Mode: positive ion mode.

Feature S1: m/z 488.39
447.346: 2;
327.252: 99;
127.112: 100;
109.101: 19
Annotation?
Small ions: 127.112 C8H15O+, 109.101 C8H13+. No confident formula. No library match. It comes off at 549 s.

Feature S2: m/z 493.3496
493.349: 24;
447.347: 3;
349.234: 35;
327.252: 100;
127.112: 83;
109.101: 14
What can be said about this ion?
Small ions: 127.112 C8H15O+, 109.101 C8H13+. No confident formula. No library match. It comes off at 550 s.

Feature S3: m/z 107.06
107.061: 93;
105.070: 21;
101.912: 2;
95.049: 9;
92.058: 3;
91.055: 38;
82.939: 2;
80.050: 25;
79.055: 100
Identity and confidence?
Small ions: 80.050 C5H6N+, 79.055 C6H7+. No confident formula. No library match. It comes off at 550 s.

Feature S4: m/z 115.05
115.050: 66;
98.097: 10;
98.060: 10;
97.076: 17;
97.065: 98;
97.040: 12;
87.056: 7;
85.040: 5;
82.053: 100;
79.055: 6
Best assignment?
Small ions: 97.040 C4H5N2O+, 87.056 C3H7N2O+, 85.040 C3H5N2O+. No confident formula. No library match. It comes off at 551 s.

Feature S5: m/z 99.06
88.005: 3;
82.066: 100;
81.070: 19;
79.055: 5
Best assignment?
No confident formula. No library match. It comes off at 551 s.

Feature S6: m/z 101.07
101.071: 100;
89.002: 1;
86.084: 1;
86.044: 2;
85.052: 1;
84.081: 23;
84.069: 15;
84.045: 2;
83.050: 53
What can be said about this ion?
No confident formula. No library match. It comes off at 552 s.

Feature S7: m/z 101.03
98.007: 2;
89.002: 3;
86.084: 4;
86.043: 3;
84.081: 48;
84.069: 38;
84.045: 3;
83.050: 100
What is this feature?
No confident formula. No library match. It comes off at 552 s.

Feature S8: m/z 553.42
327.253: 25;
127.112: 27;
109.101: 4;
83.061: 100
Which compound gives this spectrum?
Small ions: 127.112 C8H15O+, 83.061 C4H7N2+. No confident formula. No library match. It comes off at 552 s.

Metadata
Acquired on: Q Exactive
Study design: A mixture of 137 standard compounds at equimolar concentration was serially diluted tenfold from 10 uM to 100 pM to build a calibration curve. Each dilution series was injected three times on different days under identical conditions.
Sample: material: mixture of 137 standard compounds; dose: 10 uM; run type: standard; method: Q Exactive
Project: 137 Standarts QE No Background
